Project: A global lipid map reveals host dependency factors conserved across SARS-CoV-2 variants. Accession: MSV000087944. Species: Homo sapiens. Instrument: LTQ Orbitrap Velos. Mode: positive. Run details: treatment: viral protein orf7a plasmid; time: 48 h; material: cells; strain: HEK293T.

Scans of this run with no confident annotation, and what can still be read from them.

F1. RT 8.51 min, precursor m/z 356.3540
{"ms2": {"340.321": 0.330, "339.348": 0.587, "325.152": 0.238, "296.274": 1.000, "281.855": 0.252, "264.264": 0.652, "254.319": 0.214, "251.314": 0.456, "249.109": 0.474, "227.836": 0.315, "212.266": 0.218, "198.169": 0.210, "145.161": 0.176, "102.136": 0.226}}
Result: The ion is C22H46NO2+.

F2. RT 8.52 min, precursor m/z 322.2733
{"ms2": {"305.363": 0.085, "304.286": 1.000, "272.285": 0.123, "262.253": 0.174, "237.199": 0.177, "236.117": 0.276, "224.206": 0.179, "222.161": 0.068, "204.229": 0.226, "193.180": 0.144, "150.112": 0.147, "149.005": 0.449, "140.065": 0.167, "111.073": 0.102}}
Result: The ion is C18H37NNaO2+. Another ion of the same compound would help confirm this. Some main peaks are unassigned, so the spectrum may be mixed.

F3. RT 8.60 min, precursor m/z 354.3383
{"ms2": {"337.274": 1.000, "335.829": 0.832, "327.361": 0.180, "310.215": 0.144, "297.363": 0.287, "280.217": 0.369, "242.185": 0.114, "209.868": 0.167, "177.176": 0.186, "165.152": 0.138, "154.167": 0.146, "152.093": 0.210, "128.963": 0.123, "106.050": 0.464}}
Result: Best ion formula, uncertain: C22H44NO2+. Some main peaks are unassigned, so the spectrum may be mixed.

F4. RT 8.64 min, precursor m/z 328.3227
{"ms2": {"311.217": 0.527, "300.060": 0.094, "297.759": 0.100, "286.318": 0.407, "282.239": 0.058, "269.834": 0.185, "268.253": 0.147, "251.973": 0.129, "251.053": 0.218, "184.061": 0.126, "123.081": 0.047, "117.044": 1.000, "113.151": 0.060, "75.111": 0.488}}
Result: Best ion formula, uncertain: C20H42NO2+. Some main peaks are unassigned, so the spectrum may be mixed.

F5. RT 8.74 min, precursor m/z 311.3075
{"ms2": {"311.308": [1.000, "C19H39N2O+ (precursor)"], "282.281": [0.909, "C18H36NO+ loss of CH3N"], "268.265": [0.769, "C17H34NO+ loss of C2H5N"], "242.249": [0.045, "C15H32NO+ loss of C4H7N"], "101.108": [0.052, "C5H13N2+"]}}
Result: Likely formula C19H38N2O ([M+H]+, ion C19H39N2O+).

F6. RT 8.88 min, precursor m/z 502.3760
{"ms2": {"359.208": [0.511, "C18H31O7+"], "304.339": 0.061, "291.233": 0.718, "264.270": [0.124, "C18H34N+"], "247.207": [0.431, "C17H27O+"], "236.239": [0.059, "C16H30N+"], "209.118": [0.247, "C12H17O3+"], "182.914": 0.064, "177.113": 0.166, "165.092": [0.492, "C10H13O2+"], "156.875": 0.060, "149.099": 0.060, "133.087": 1.000, "121.065": [0.354, "C8H9O+"]}}
Result: Tentatively CCCCCCCCCc1ccc(OCCOCCOCCOCCOCCOCCO)cc1 or a related isomer (C27H48O7, [M+NH4]+). Likely class: Benzene and substituted derivatives.
Chance of each structure for C27H48O7 [M+NH4]+: CCCCCCCCCc1ccc(OCCOCCOCCOCCOCCOCCO)cc1 (37%); CCCCCCC(C)(C)c1ccc(OCCOCCOCCOCCOCCOCCO)cc1 (29%); CCC(C)CCC(CC)c1ccc(OCCOCCOCCOCCOCCOCCO)cc1 (4%); something else (30%)

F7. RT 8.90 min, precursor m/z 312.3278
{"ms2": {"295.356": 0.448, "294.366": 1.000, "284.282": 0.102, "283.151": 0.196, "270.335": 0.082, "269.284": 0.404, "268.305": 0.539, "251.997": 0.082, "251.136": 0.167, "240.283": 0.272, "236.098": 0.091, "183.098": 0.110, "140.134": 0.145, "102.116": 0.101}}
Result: Best ion formula, uncertain: C20H42NO+. A better scan would help confirm this. Some main peaks are unassigned, so the spectrum may be mixed.

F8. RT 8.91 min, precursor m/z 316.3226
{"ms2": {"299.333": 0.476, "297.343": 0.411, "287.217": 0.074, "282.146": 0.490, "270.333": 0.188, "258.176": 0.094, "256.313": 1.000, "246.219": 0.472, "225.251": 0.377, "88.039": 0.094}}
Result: Best ion formula, uncertain: C19H42NO2+. Some main peaks are unassigned, so the spectrum may be mixed.

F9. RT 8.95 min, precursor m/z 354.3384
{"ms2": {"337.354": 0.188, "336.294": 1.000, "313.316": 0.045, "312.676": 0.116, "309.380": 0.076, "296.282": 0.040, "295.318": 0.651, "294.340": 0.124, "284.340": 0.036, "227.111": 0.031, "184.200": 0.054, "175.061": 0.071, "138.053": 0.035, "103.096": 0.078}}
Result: Best ion formula, uncertain: C22H44NO2+. Some main peaks are unassigned, so the spectrum may be mixed.

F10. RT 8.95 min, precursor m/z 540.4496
{"ms2": {"459.203": 0.090, "327.204": 0.090, "301.212": 0.102, "285.280": 0.035, "239.152": 0.042, "221.141": 0.042, "197.228": [0.049, "C14H29+"], "177.113": 0.288, "133.087": 1.000, "117.092": [0.071, "C6H13O2+"], "113.134": [0.043, "C8H17+"], "111.118": [0.066, "C8H15+"], "104.993": 0.041, "97.102": [0.063, "C7H13+"]}}
Result: Tentatively CCCCCCCCCCCCCCOCCOCCOCCOCCOCCOCCOCCO or a related isomer (C28H58O8, [M+NH4]+). Likely class: Organooxygen compounds.
Chance of each structure for C28H58O8 [M+NH4]+: CCCCCCCCCCCCCCOCCOCCOCCOCCOCCOCCOCCO (50%); something else (50%)

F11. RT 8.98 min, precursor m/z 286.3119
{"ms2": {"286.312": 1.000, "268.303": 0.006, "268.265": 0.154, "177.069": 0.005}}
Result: Best ion formula, uncertain: C18H40NO+. A better scan would help confirm this.

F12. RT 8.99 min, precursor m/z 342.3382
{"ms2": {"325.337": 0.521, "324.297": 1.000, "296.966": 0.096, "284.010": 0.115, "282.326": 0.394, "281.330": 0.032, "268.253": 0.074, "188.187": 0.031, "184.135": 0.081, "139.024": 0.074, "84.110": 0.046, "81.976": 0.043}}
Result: Best ion formula, uncertain: C21H44NO2+. Some main peaks are unassigned, so the spectrum may be mixed.

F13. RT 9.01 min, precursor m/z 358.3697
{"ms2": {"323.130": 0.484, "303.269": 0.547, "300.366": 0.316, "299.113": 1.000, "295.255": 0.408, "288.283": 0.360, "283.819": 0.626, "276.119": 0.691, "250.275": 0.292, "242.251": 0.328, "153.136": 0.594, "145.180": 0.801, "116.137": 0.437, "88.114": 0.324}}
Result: Best ion formula, uncertain: C22H48NO2+.

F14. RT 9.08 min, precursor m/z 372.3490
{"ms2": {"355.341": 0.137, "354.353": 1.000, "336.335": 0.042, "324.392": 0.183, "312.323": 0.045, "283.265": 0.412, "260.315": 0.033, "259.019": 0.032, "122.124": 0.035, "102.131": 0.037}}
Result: Best ion formula, uncertain: C22H46NO3+. Some main peaks are unassigned, so the spectrum may be mixed.

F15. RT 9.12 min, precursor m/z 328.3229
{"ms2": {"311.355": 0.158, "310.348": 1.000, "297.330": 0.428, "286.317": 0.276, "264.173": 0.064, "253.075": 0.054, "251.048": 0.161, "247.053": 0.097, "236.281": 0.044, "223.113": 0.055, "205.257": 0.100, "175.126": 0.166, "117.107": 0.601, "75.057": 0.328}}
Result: Best ion formula, uncertain: C20H42NO2+. Some main peaks are unassigned, so the spectrum may be mixed.

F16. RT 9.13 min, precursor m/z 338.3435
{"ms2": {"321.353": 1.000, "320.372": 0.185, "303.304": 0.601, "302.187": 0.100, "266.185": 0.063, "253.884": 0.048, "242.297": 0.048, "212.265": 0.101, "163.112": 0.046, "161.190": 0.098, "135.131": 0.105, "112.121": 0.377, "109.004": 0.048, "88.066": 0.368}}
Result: Best ion formula, uncertain: C22H44NO+. A better scan would help confirm this. Some main peaks are unassigned, so the spectrum may be mixed.

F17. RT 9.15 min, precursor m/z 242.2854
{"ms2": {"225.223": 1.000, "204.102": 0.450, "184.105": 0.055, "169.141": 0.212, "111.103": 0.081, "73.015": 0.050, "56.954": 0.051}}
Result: The ion is C16H36N+. Some main peaks are unassigned, so the spectrum may be mixed.

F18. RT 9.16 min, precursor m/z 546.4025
{"ms2": {"403.878": 0.060, "403.233": [0.166, "C20H35O8+"], "356.860": 0.077, "291.233": [0.698, "C19H31O2+"], "269.301": 0.090, "247.207": [0.418, "C17H27O+"], "209.117": [0.150, "C12H17O3+"], "190.772": 0.055, "177.113": 0.230, "165.092": [0.315, "C10H13O2+"], "163.112": [0.068, "C11H15O+"], "147.081": [0.081, "C10H11O+"], "133.087": 1.000, "121.065": [0.258, "C8H9O+"]}}
Result: Tentatively CCCCCCCCCc1ccc(OCCOCCOCCOCCOCCOCCOCCO)cc1 or a related isomer (C29H52O8, [M+NH4]+).
Chance of each structure for C29H52O8 [M+NH4]+: CCCCCCCCCc1ccc(OCCOCCOCCOCCOCCOCCOCCO)cc1 (21%); CCCCCCC(C)(C)c1ccc(OCCOCCOCCOCCOCCOCCOCCO)cc1 (17%); something else (62%)

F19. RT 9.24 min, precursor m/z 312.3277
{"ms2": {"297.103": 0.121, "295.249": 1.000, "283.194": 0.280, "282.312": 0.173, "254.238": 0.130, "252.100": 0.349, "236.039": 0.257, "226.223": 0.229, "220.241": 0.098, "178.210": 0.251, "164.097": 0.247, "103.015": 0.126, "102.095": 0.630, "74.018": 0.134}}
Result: The ion is C20H42NO+. A better scan would help confirm this. Some main peaks are unassigned, so the spectrum may be mixed.

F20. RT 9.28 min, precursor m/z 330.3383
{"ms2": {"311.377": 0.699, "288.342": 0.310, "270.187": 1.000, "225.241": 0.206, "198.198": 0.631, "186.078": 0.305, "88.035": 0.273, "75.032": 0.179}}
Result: Best ion formula, uncertain: C20H44NO2+. Some main peaks are unassigned, so the spectrum may be mixed.

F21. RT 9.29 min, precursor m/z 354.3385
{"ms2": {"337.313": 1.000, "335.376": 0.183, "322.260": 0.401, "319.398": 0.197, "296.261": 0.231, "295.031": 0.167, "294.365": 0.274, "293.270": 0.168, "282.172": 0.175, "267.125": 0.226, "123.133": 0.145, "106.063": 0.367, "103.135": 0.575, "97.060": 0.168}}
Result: The ion is C22H44NO2+. Some main peaks are unassigned, so the spectrum may be mixed.

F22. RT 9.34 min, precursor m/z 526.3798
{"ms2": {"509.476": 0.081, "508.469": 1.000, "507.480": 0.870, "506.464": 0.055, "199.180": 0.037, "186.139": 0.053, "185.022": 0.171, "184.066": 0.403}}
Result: Best ion formula, uncertain: C26H55NO7P+. The selected precursor is its M+2 isotope peak.

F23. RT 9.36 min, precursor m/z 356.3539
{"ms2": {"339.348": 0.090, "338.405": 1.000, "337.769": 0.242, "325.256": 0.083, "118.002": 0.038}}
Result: The ion is C22H46NO2+. Some main peaks are unassigned, so the spectrum may be mixed.

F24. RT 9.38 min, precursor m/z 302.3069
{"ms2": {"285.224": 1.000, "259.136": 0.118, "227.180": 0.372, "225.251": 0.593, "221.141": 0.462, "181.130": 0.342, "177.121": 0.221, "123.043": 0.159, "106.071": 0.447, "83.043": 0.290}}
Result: Best ion formula, uncertain: C18H40NO2+. Some main peaks are unassigned, so the spectrum may be mixed.

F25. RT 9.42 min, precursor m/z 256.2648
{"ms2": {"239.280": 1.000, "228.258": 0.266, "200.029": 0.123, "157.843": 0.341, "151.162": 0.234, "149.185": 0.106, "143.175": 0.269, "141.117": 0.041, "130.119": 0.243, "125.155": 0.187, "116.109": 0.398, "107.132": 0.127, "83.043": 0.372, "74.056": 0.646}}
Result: Best ion formula, uncertain: C16H34NO+. A better scan would help confirm this. Some main peaks are unassigned, so the spectrum may be mixed.

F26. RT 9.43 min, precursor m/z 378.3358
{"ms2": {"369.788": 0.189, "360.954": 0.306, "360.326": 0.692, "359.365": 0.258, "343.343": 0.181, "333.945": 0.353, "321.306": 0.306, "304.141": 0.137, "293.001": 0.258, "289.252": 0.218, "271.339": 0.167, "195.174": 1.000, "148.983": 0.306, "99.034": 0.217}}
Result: The ion is C22H45NNaO2+. Another ion of the same compound would help confirm this.

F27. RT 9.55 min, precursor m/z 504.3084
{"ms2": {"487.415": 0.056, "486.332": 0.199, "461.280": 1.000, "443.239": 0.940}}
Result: The ion is C23H48NNaO7P+. A better scan would help confirm this. Some main peaks are unassigned, so the spectrum may be mixed.

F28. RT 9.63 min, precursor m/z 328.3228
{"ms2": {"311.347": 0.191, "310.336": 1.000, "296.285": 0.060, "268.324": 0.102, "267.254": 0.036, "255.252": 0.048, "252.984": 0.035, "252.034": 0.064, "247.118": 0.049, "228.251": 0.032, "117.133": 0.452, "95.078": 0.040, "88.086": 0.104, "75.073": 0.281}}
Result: Best ion formula, uncertain: C20H42NO2+. Some main peaks are unassigned, so the spectrum may be mixed.

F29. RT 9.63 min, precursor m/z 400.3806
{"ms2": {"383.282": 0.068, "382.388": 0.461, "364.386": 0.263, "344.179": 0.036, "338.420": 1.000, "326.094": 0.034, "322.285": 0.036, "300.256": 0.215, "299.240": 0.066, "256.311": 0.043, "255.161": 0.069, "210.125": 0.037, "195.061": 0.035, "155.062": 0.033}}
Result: Best ion formula, uncertain: C24H50NO3+. Some main peaks are unassigned, so the spectrum may be mixed.
